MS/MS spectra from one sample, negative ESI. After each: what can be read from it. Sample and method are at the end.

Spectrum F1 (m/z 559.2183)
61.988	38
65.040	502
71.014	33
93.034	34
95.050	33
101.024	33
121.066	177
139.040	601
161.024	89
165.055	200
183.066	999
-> Best ion formula, uncertain: C29H35O11-. Confidence 0.83. Energy setting: 27.5.
Annotated peaks: m/z 183.066 C9H11O4-; m/z 165.055 C9H9O3-; m/z 161.024 C9H5O3-; m/z 139.040 C7H7O3-; m/z 121.066 C8H9O-; m/z 65.040 C5H5-

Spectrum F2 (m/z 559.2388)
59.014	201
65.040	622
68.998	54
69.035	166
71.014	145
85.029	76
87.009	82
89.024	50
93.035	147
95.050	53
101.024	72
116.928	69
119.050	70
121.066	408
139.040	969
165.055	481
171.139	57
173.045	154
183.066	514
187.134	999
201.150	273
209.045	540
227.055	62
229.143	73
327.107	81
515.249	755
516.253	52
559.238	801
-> Mass differences fit CO2 to 515.249. Low-mass fragments fit 139.040 C7H7O3-, 121.066 C8H9O-, 101.024 C4H5O3-, 95.050 C6H7O-, 93.035 C6H5O-, 87.009 C3H3O3-, 85.029 C4H5O2-, 71.014 C3H3O2-, 69.035 C4H5O-, 65.040 C5H5-, 59.014 C2H3O2-. Formula: undetermined. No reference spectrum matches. Energy setting: 27.5.

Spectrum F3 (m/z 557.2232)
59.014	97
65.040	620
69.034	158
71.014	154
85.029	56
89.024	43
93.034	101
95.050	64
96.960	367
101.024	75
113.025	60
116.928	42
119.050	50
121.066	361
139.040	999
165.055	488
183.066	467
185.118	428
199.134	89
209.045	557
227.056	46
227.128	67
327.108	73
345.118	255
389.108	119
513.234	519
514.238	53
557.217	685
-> Mass differences fit CO2 to 513.234. Low-mass fragments fit 139.040 C7H7O3-, 121.066 C8H9O-, 113.025 C5H5O3-, 101.024 C4H5O3-, 95.050 C6H7O-, 93.034 C6H5O-, 85.029 C4H5O2-, 71.014 C3H3O2-, 69.034 C4H5O-, 65.040 C5H5-, 59.014 C2H3O2-. Formula: undetermined. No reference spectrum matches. Energy setting: 27.5.

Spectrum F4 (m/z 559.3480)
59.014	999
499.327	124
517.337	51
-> Mass differences fit C2H4O2 to 499.327. Low-mass fragments fit 59.014 C2H3O2-. Formula: undetermined. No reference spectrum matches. Energy setting: 27.5.

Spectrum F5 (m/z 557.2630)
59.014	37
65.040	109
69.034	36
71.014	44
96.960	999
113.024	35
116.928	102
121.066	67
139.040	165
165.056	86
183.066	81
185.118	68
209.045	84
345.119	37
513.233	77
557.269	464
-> Low-mass fragments fit 139.040 C7H7O3-, 121.066 C8H9O-, 65.040 C5H5-. Formula: undetermined. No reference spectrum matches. Energy setting: 27.5.

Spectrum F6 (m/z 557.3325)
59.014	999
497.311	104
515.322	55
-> Mass differences fit C2H4O2 to 497.311. Low-mass fragments fit 59.014 C2H3O2-. Formula: undetermined. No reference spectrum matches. Energy setting: 27.5.

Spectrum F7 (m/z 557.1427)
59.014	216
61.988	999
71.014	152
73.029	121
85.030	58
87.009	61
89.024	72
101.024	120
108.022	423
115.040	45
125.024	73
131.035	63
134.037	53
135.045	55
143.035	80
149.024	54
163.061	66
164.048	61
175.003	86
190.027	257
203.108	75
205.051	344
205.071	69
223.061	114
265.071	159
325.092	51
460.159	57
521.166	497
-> Best ion formula, uncertain: C25H30ClO12-. Confidence 0.59. Energy setting: 27.5.
Annotated peaks: m/z 521.166 C25H29O12- (loss of HCl); m/z 223.061 C11H11O5-; m/z 205.071 C8H13O6-; m/z 205.051 C11H9O4-; m/z 203.108 C13H15O2-; m/z 190.027 C10H6O4-•; m/z 163.061 C6H11O5-; m/z 149.024 C8H5O3-; m/z 143.035 C6H7O4-; m/z 135.045 C8H7O2-; m/z 131.035 C5H7O4-; m/z 125.024 C6H5O3-; m/z 115.040 C5H7O3-; m/z 108.022 C6H4O2-•; m/z 101.024 C4H5O3-; m/z 89.024 C3H5O3-; m/z 87.009 C3H3O3-; m/z 85.030 C4H5O2-; m/z 73.029 C3H5O2-; m/z 71.014 C3H3O2-; m/z 59.014 C2H3O2-

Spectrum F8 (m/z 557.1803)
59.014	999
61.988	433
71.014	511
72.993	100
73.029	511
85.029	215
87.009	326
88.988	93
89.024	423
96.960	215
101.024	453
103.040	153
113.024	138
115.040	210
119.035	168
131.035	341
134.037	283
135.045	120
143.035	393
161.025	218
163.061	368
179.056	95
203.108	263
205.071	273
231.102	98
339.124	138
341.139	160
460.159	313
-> Best ion formula, uncertain: C26H34ClO11-. Confidence 0.83. Energy setting: 27.5.
Annotated peaks: m/z 231.102 C14H15O3-; m/z 205.071 C8H13O6-; m/z 203.108 C13H15O2-; m/z 179.056 C6H11O6-; m/z 163.061 C6H11O5-; m/z 161.025 C9H5O3-; m/z 143.035 C6H7O4-; m/z 135.045 C8H7O2-; m/z 134.037 C8H6O2-•; m/z 131.035 C5H7O4-; m/z 119.035 C4H7O4-; m/z 115.040 C5H7O3-; m/z 113.024 C5H5O3-; m/z 103.040 C4H7O3-; m/z 101.024 C4H5O3-; m/z 89.024 C3H5O3-; m/z 88.988 C2HO4-; m/z 87.009 C3H3O3-; m/z 85.029 C4H5O2-; m/z 73.029 C3H5O2-; m/z 72.993 C2HO3-; m/z 71.014 C3H3O2-; m/z 59.014 C2H3O2-

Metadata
Organism listed for the study: Forsythia viridissima
Mass spectrometer: Q Exactive
Title: Reference metabolome of Forsythia viridissima, several tissues, redundant spectra removed
